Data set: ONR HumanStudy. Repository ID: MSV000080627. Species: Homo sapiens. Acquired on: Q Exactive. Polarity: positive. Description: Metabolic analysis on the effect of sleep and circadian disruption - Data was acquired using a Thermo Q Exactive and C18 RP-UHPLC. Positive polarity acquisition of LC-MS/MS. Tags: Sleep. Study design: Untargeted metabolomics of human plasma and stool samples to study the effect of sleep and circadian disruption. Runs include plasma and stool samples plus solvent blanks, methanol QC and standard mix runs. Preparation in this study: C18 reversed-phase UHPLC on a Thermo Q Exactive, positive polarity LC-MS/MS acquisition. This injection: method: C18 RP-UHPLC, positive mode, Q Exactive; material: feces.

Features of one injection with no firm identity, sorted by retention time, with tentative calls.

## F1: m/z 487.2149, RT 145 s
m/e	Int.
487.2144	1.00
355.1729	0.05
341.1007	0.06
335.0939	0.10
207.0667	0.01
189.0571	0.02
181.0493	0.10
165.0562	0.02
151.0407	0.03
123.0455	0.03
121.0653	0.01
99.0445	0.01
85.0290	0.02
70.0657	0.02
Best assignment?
Losses from the precursor: C5H8O4 to 355.1729. Small ions: 85.0290 C4H5O2+, 70.0657 C4H8N+.

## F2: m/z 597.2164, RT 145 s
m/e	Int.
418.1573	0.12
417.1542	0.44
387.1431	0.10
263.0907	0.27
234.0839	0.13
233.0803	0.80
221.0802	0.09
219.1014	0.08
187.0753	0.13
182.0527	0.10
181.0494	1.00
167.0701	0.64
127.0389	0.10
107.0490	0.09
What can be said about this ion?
Tentatively COc1cc(C(=O)C2COC(c3cc(OC)c(OC4OC(CO)C(O)C(O)C4O)c(OC)c3)C2CO)cc(OC)c1O or a related isomer (C28H36O14, [M+H]+). Class: Lignan glycosides.
Peaks: 107.0490 C7H7O+; 127.0389 C6H7O3+; 167.0701 C9H11O3+; 181.0494 C9H9O4+; 187.0753 C12H11O2+; 219.1014 C13H15O3+; 221.0802 C12H13O4+; 233.0803 C13H13O4+; 263.0907 C14H15O5+; 387.1431 C21H23O7+; 417.1542 C22H25O8+

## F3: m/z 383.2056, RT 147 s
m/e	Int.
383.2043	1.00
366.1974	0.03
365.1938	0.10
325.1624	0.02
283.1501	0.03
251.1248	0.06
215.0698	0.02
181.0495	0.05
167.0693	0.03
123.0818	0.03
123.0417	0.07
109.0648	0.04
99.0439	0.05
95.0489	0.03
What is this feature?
Losses from the precursor: H2O to 365.1938.

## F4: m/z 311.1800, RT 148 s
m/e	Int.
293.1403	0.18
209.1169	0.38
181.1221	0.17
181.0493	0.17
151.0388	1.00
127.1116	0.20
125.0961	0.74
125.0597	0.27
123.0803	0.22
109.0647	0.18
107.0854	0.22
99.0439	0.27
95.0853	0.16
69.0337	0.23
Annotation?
Small ions: 107.0854 C8H11+, 95.0853 C7H11+.

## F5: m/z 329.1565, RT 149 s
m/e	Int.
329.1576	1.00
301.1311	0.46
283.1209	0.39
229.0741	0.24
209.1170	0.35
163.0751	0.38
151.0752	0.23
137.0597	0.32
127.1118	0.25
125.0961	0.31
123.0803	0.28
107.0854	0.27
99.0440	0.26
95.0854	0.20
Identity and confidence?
Small ions: 107.0854 C8H11+, 95.0854 C7H11+.

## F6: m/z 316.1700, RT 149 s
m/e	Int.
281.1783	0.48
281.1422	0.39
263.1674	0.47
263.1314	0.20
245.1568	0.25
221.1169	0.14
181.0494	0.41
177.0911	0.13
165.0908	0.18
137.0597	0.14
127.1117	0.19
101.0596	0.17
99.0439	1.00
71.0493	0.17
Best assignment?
Probably not a sample metabolite as such: calcium adduct ion, CaC18H28O2+.

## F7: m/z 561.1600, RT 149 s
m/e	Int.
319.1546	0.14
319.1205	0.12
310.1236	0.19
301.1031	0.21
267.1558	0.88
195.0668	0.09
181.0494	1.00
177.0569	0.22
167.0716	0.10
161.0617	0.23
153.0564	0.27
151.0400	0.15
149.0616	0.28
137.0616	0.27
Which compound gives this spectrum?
Best ion formula, uncertain: C27H29O13+. This spectrum alone may not be enough to confirm it. Some main peaks are unassigned, so the spectrum may be mixed.

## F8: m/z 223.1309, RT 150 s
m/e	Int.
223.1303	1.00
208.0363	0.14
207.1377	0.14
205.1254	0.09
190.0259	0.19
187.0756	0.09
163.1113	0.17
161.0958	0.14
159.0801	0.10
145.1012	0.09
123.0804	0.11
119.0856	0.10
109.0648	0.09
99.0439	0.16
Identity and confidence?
Reads as inorganic or metal-containing ion. A better scan would help confirm this.

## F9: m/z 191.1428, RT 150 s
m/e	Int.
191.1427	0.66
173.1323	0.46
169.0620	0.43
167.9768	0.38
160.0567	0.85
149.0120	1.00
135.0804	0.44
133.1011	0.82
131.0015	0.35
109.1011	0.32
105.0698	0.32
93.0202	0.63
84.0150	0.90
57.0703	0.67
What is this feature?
Composition C13H19O+; not identified further. Some main peaks are unassigned, so the spectrum may be mixed.

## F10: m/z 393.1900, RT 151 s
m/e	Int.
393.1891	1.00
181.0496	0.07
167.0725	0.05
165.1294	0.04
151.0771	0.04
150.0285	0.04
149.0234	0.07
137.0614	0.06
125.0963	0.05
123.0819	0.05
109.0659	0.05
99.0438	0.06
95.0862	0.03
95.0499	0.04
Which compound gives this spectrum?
Best ion formula, uncertain: C21H29O7+.
Peaks: 95.0499 C6H7O+; 95.0862 C7H11+; 99.0438 C5H7O2+; 109.0659 C7H9O+; 149.0234 C8H5O3+; 181.0496 C9H9O4+; 393.1891 precursor

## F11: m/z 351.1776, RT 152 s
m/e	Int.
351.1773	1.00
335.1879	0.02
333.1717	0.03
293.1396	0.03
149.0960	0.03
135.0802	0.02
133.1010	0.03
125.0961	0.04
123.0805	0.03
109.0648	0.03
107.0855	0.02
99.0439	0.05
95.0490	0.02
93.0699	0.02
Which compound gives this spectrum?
C17H28NaO6+; most likely C17H28O6 as [M+Na]+. No structure assigned. A better scan would help confirm this.
Peaks: 93.0699 C7H9+; 95.0490 C6H7O+; 99.0439 C5H7O2+; 107.0855 C8H11+; 109.0648 C7H9O+; 133.1010 C10H13+; 351.1773 precursor

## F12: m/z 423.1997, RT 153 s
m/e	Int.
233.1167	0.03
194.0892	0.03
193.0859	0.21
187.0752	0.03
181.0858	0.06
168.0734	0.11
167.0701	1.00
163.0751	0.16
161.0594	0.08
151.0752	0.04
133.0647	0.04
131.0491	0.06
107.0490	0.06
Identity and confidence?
Tentatively 5,5'-Dimethoxysecoisolariciresinol, COc1cc(CC(CO)C(CO)Cc2cc(OC)c(O)c(OC)c2)cc(OC)c1O (C22H30O8, [M+H]+).
Peaks: 107.0490 C7H7O+; 131.0491 C9H7O+; 151.0752 C9H11O2+; 161.0594 C10H9O2+; 163.0751 C10H11O2+; 167.0701 C9H11O3+; 181.0858 C10H13O3+; 193.0859 C11H13O3+
Possible structures for C22H30O8 [M+H]+ (probability): 5,5'-Dimethoxysecoisolariciresinol, COc1cc(CC(CO)C(CO)Cc2cc(OC)c(O)c(OC)c2)cc(OC)c1O, p=56%; COc1cc(CC(O)C(O)CC(O)CCc2cc(OC)c(O)c(OC)c2)ccc1O, p=4%; none of these, p=40%

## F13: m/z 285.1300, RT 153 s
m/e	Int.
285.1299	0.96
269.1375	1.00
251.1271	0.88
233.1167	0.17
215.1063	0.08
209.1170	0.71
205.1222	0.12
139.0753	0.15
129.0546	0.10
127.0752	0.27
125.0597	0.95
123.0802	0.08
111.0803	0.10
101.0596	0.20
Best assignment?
C12H22NaO6+; most likely C12H22O6 as [M+Na]+. No structure assigned. This ion alone may not settle the call.
Peaks: 101.0596 C5H9O2+; 111.0803 C7H11O+; 125.0597 C7H9O2+; 127.0752 C7H11O2+; 129.0546 C6H9O3+; 139.0753 C8H11O2+; 209.1170 C12H17O3+ (H5NaO3 lost); 285.1299 precursor

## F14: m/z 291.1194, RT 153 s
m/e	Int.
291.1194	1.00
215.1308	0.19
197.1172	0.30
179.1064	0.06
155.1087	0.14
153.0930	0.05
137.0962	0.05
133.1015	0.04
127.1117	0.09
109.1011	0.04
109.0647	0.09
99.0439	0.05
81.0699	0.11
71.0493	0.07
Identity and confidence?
C14H20NaO5+; most likely C14H20O5 as [M+Na]+. No structure assigned. This ion alone may not settle the call.
Peaks: 71.0493 C4H7O+; 81.0699 C6H9+; 99.0439 C5H7O2+; 109.0647 C7H9O+; 109.1011 C8H13+; 127.1117 C8H15O+; 133.1015 C10H13+; 137.0962 C9H13O+; 179.1064 C11H15O2+; 197.1172 C11H17O3+ (C3H3NaO2 lost); 291.1194 precursor

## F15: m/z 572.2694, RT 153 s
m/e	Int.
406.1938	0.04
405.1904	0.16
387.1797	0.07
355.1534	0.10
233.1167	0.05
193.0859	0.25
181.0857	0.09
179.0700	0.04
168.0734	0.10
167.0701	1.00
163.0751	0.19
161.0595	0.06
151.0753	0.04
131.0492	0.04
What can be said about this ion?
Tentatively Ssioriside, COc1cc(CC(CO)C(COC2OCC(O)C(O)C2O)Cc2cc(OC)c(O)c(OC)c2)cc(OC)c1O or a related isomer (C27H38O12, [M+NH4]+). Class: Lignan glycosides.
Peaks: 151.0753 C9H11O2+; 161.0595 C10H9O2+; 163.0751 C10H11O2+; 167.0701 C9H11O3+; 179.0700 C10H11O3+; 181.0857 C10H13O3+; 193.0859 C11H13O3+; 233.1167 C14H17O3+; 405.1904 C22H29O7+
Possible structures for C27H38O12 [M+NH4]+ (probability): Ssioriside, COc1cc(CC(CO)C(COC2OCC(O)C(O)C2O)Cc2cc(OC)c(O)c(OC)c2)cc(OC)c1O, p=69%; none of these, p=31%

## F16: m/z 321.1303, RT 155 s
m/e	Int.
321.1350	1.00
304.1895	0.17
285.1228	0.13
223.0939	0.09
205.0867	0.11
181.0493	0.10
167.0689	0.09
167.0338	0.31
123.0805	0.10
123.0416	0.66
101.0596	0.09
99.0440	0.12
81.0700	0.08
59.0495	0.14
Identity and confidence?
Small ions: 81.0700 C6H9+, 59.0495 C3H7O+.

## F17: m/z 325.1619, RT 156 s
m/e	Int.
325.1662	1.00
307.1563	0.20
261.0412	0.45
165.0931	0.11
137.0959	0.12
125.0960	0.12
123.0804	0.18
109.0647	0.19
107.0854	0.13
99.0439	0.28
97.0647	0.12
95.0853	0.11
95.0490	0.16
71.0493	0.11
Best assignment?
Small ions: 107.0854 C8H11+, 95.0853 C7H11+.

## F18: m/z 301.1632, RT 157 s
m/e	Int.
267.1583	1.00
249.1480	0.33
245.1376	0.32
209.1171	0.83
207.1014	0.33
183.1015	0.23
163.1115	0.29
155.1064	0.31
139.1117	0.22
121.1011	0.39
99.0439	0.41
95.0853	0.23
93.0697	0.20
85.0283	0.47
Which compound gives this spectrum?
Composition C15H25O6+; not identified further.
Peaks: 85.0283 C4H5O2+; 93.0697 C7H9+; 95.0853 C7H11+; 99.0439 C5H7O2+; 139.1117 C9H15O+; 155.1064 C9H15O2+; 163.1115 C11H15O+; 183.1015 C10H15O3+; 207.1014 C12H15O3+ (C3H10O3 lost); 209.1171 C12H17O3+ (C3H8O3 lost); 245.1376 C12H21O5+ (C3H4O lost)

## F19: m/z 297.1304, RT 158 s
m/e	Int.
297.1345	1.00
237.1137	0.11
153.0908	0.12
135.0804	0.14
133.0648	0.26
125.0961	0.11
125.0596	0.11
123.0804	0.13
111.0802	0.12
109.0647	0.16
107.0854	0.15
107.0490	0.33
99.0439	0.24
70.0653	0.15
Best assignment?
Small ions: 107.0854 C8H11+, 70.0653 C4H8N+.

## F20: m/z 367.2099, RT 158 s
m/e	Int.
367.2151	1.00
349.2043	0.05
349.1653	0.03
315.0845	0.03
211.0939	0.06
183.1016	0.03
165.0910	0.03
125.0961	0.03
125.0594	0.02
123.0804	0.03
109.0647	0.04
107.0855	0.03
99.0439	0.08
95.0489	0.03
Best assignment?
Small ions: 107.0855 C8H11+.

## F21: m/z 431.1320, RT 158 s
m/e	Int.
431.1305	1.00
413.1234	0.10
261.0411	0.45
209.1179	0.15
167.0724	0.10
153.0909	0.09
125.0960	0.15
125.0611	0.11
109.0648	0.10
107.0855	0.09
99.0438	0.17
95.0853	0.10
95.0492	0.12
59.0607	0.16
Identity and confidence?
Losses from the precursor: H2O to 413.1234. Small ions: 107.0855 C8H11+, 95.0853 C7H11+, 59.0607 C2H7N2+.

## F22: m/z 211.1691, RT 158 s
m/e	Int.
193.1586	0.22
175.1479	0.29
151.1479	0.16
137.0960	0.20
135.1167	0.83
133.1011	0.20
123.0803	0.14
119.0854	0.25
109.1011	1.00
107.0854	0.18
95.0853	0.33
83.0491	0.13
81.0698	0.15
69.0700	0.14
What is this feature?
C13H23O2+; most likely C13H22O2 as [M+H]+. No structure assigned.
Peaks: 69.0700 C5H9+; 81.0698 C6H9+; 83.0491 C5H7O+; 95.0853 C7H11+; 107.0854 C8H11+; 109.1011 C8H13+; 133.1011 C10H13+ (C3H10O2 lost); 135.1167 C10H15+ (C3H8O2 lost); 137.0960 C9H13O+ (C4H10O lost); 151.1479 C11H19+ (C2H4O2 lost); 175.1479 C13H19+ (2 H2O lost); 193.1586 C13H21O+ (H2O lost)

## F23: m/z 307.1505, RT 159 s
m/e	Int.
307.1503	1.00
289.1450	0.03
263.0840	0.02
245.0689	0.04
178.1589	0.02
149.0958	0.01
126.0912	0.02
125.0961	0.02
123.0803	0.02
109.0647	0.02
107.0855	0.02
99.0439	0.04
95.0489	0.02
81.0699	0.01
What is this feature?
C15H24NaO5+; most likely C15H24O5 as [M+Na]+. No structure assigned. A better scan would help confirm this.
Peaks: 81.0699 C6H9+; 95.0489 C6H7O+; 99.0439 C5H7O2+; 107.0855 C8H11+; 109.0647 C7H9O+; 307.1503 precursor

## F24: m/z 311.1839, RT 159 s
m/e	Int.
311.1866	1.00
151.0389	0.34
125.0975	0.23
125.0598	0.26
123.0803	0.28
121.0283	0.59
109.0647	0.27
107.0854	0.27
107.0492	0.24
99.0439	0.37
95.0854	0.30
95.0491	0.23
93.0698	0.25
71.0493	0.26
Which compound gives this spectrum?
Best ion formula, uncertain: C17H27O5+.
Peaks: 71.0493 C4H7O+; 93.0698 C7H9+; 95.0491 C6H7O+; 95.0854 C7H11+; 99.0439 C5H7O2+; 107.0492 C7H7O+; 107.0854 C8H11+; 109.0647 C7H9O+; 121.0283 C7H5O2+; 125.0598 C7H9O2+; 151.0389 C8H7O3+; 311.1866 precursor

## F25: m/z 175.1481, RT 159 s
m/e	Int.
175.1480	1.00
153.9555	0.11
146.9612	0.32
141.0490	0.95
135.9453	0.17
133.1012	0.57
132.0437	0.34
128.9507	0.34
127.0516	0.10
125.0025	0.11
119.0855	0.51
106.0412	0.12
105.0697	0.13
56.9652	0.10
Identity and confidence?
Composition C13H19+; not identified further. Some main peaks are unassigned, so the spectrum may be mixed.

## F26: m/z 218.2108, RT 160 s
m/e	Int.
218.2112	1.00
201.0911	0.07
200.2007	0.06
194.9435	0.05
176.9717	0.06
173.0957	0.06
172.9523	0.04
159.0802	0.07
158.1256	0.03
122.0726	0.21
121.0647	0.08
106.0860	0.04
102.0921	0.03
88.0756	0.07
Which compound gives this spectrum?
Best ion formula, uncertain: C12H28NO2+.

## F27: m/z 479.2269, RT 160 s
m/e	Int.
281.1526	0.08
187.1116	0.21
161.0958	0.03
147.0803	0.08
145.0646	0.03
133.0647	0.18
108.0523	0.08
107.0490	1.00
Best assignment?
Tentatively OCC1OC(OC(CCc2ccc(O)cc2)CC(O)CCc2ccc(O)cc2)C(O)C(O)C1O or a related isomer (C25H34O9, [M+H]+).
Peaks: 107.0490 C7H7O+; 133.0647 C9H9O+; 147.0803 C10H11O+; 187.1116 C13H15O+; 281.1526 C19H21O2+
Possible structures for C25H34O9 [M+H]+ (probability): OCC1OC(OC(CCc2ccc(O)cc2)CC(O)CCc2ccc(O)cc2)C(O)C(O)C1O, p=61%; OCC1OC(OC(CCCCc2ccc(O)c(O)c2)CCc2ccc(O)cc2)C(O)C(O)C1O, p=5%; none of these, p=34%

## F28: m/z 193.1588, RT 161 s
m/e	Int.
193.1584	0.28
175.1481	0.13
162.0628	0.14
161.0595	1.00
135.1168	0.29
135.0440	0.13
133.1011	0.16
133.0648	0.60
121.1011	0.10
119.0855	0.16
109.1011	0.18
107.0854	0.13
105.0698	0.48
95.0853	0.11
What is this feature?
Composition C13H21O+; not identified further.

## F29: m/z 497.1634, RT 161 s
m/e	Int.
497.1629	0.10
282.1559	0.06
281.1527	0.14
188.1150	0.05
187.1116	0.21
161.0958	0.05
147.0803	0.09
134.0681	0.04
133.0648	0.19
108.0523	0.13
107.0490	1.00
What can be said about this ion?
C21H30NaO12+; most likely C21H30O12 as [M+Na]+. No structure assigned. A better scan would help confirm this.
Peaks: 107.0490 C7H7O+; 133.0648 C9H9O+; 147.0803 C10H11O+; 161.0958 C11H13O+; 187.1116 C13H15O+; 497.1629 precursor
